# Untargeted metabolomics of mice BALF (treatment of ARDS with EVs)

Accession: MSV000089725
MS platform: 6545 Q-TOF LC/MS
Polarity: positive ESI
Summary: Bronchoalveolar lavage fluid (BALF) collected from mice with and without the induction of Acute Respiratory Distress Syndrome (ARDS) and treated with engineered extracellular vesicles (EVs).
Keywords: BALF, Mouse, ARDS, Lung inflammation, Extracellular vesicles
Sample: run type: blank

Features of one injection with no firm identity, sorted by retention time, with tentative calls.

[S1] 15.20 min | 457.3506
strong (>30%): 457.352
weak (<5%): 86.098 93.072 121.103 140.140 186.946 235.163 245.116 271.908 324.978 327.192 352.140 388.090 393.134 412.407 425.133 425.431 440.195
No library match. No formula scored well.

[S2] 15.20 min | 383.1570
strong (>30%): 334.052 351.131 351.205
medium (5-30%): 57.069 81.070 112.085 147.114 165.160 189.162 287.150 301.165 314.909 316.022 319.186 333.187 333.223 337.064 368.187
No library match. No formula scored well. Losses from the precursor: CH4O to 351.131.

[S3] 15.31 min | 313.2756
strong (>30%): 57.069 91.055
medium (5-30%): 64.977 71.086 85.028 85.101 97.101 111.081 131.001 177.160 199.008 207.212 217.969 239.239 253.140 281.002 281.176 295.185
Ion formula probably C19H37O3+.

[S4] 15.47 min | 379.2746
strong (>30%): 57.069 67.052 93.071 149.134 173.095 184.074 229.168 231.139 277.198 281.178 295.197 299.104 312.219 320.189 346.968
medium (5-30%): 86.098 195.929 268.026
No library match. No formula scored well.

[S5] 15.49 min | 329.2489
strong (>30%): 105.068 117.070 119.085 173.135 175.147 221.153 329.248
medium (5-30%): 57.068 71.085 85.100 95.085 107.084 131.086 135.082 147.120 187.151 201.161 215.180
The ion is C22H33O2+.

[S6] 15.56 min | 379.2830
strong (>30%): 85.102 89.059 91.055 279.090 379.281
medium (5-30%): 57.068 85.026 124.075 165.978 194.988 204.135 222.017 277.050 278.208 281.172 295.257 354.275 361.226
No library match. No formula scored well.

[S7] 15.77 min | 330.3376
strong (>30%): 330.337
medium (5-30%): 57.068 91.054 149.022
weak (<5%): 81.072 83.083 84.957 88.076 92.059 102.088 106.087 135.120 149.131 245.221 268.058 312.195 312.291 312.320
Ion formula probably C20H44NO2+.

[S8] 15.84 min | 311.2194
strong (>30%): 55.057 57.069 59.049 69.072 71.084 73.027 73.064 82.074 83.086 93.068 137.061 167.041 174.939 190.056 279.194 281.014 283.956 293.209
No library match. No formula scored well. Losses from the precursor: H2O to 293.209, CH4O to 279.194.

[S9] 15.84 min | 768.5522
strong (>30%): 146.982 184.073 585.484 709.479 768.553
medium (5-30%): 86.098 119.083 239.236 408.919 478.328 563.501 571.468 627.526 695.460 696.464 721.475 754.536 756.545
Assigned ions: 709.479 C38H71NaO8P+, 571.468 C35H64NaO4+, 239.236 C16H31O+, 146.982 C2H5NaO4P+. Ion formula probably C41H80NNaO8P+.

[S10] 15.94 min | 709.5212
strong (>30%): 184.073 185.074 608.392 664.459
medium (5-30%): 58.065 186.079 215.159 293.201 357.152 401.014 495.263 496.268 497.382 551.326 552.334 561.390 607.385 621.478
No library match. No formula scored well. Losses from the precursor: C2H7N to 664.459.

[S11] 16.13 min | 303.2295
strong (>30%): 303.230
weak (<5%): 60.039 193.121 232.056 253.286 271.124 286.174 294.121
The ion is C18H32NaO2+. This ion alone may not settle the call.

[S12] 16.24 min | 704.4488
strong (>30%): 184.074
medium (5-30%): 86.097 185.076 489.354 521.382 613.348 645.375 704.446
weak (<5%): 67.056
C36H67NO10P+; most likely C36H66NO10P as [M+H]+. No structure assigned.

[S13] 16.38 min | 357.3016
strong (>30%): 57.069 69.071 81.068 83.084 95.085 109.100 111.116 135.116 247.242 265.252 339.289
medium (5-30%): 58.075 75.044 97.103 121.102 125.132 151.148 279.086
C21H41O4+; most likely C21H40O4 as [M+H]+. No structure assigned.

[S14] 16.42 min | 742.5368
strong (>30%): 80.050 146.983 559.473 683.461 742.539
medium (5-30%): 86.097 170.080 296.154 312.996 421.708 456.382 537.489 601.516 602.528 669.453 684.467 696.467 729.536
Peaks explained: 683.461 C36H69NaO8P+, 146.983 C2H5NaO4P+, 80.050 C5H6N+. Ion formula probably C39H78NNaO8P+. Likely class: Glycerophospholipids.

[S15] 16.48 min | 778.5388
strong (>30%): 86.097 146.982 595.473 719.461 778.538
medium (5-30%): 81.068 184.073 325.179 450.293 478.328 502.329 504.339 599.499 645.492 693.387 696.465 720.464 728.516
Probably PC 34:3, C42H78NO8P, as [M+Na]+.

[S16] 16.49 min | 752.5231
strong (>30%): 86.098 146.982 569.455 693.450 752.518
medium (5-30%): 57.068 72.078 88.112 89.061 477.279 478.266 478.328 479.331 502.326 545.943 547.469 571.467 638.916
Assigned ions: 693.450 C37H67NaO8P+, 146.982 C2H5NaO4P+. C40H76NNaO8P+; most likely C40H76NO8P as [M+Na]+. No structure assigned.

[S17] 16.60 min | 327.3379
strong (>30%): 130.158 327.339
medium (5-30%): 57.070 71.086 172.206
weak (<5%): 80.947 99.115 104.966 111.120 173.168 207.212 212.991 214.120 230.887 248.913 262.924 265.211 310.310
Fragments: 172.206 C11H26N+, 71.086 C5H11+, 57.070 C4H9+. Ion formula probably C20H43N2O+.

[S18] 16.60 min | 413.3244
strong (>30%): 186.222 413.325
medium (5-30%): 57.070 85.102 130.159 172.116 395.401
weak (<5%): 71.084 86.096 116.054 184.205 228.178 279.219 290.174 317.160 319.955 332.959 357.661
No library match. No formula scored well.

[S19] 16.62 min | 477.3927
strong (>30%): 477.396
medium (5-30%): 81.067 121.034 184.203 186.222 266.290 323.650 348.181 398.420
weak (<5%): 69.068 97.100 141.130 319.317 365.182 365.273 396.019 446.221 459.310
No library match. No formula scored well.

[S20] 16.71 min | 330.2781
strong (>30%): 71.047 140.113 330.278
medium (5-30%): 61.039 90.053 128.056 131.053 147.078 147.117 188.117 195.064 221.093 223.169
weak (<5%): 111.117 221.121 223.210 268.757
The ion is C20H37NNaO+. This ion alone may not settle the call.

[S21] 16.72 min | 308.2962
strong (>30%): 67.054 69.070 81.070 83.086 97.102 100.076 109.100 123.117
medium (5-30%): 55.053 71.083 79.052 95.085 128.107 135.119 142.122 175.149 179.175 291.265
A weak lead: FA 20:2 amide, C20H37NO, [M+H]+.

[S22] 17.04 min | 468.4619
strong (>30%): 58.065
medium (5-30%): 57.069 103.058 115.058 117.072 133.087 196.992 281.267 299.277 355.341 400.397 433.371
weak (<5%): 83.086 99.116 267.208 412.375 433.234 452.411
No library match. Tentative formulas, best first: C33H58N+, score 0.18; C30H62NS+, score 0.08. Losses from the precursor: C5H8 to 400.397.

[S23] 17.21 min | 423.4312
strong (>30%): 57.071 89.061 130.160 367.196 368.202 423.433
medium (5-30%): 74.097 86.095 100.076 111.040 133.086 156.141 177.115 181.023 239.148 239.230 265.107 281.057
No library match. No formula scored well.

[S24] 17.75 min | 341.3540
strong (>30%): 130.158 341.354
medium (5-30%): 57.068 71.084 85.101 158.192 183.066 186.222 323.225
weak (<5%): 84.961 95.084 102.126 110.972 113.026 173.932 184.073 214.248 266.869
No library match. Tentative formulas, best first: C21H45N2O+, score 0.26.

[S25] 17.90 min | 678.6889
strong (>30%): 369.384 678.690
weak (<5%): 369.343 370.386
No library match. Tentative formulas, best first: C43H88N3O2+, score 0.12.
